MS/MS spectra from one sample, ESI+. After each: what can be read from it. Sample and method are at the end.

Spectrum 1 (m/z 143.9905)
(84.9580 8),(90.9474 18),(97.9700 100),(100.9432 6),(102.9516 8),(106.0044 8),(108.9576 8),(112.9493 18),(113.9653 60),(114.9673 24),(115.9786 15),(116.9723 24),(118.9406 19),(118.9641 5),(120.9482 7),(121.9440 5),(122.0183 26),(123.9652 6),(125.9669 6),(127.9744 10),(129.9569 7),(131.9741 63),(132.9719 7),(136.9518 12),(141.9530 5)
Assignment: Reads as inorganic or metal-containing ion. Elutes at 900 s.

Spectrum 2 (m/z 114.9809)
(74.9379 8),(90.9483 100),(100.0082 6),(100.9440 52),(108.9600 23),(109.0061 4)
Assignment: Reads as inorganic or metal-containing ion. Elutes at 901 s.

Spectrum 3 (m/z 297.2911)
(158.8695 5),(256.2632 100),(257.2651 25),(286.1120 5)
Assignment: Ranked ion formulas (unconfirmed): C18H37N2O+, score 0.30. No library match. Elutes at 549 s.

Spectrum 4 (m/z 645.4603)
(77.0394 7) C6H5+,(98.9853 100) H4O4P+,(105.0330 10) C7H5O+,(113.1325 33) C8H17+,(116.9946 6),(149.0601 8) C9H9O2+,(211.0916 7),(222.1420 7),(241.0432 7),(248.8815 6),(323.2328 29) C16H36O4P+,(349.0699 6),(355.1183 7),(368.2039 9),(377.1397 8),(382.8857 6),(391.0530 6),(428.0923 9),(480.0047 6),(517.3375 6) C24H55O7P2+,(562.2092 9),(573.1721 7),(577.4486 6),(583.2773 10),(585.1020 7),(598.3624 6),(603.0824 9),(604.1147 6)
Assignment: Ion C32H71O8P2+, likely [2M+H]+ of C16H35O4P; structure open. Another ion of the same compound would help confirm this. Elutes at 469 s.

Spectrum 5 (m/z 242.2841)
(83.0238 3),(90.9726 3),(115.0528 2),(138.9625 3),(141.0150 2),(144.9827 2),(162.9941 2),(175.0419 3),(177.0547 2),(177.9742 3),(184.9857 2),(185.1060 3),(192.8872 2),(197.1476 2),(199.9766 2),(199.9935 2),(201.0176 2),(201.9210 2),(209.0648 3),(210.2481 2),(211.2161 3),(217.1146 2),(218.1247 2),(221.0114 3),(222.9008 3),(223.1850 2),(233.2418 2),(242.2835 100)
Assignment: Best ion formula, uncertain: C16H36N+. Elutes at 510 s.

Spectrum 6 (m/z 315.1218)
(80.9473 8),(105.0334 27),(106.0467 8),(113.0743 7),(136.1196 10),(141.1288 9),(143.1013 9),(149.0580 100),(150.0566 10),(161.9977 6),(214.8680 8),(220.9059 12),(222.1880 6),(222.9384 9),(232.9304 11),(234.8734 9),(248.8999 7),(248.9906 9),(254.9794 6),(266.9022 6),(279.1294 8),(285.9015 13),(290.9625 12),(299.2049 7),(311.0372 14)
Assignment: Best ion formula, uncertain: C18H19O5+. Some main peaks are unassigned, so the spectrum may be mixed. Elutes at 503 s.

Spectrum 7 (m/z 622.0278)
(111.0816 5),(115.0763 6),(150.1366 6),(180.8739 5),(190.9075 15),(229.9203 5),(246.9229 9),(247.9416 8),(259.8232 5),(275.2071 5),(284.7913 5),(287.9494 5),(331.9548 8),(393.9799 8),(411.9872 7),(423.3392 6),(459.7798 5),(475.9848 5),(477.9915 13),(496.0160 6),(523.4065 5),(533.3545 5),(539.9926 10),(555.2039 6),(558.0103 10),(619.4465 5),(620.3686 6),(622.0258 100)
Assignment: Losses from the precursor: CH2O2 + H2O to 558.0103. Low-mass fragments fit 115.0763 C6H11O2+, 111.0816 C7H11O+. No formula scored well. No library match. Elutes at 713 s.

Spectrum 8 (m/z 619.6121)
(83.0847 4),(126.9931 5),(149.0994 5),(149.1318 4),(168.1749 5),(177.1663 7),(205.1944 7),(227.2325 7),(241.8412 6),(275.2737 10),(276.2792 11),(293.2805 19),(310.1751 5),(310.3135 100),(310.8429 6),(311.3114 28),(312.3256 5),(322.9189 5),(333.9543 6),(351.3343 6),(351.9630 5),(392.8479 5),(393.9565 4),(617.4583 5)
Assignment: Composition C40H79N2O2+; not identified further. This scan alone may not settle the call. Elutes at 634 s.

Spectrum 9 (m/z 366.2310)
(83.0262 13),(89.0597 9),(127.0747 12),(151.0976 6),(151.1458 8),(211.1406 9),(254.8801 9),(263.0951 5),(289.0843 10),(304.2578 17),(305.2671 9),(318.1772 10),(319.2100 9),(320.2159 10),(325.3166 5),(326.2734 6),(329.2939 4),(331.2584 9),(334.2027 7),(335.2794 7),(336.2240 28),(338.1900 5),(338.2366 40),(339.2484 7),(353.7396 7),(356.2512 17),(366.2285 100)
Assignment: Losses from the precursor: CO to 338.2366, CH4O to 334.2027. Low-mass fragments fit 89.0597 C4H9O2+. No formula scored well. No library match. Elutes at 570 s.

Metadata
Organism: Citrus sinensis
Instrument: maXis 4G
Preparation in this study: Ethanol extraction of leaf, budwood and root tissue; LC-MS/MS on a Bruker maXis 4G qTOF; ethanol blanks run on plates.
Strain: Ruby Red scion
Health: Sick
Disease rating: 4
Setting: orchard grove
Genotype: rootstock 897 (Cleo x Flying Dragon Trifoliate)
Material: Leaf
Extract: ethanol
Study: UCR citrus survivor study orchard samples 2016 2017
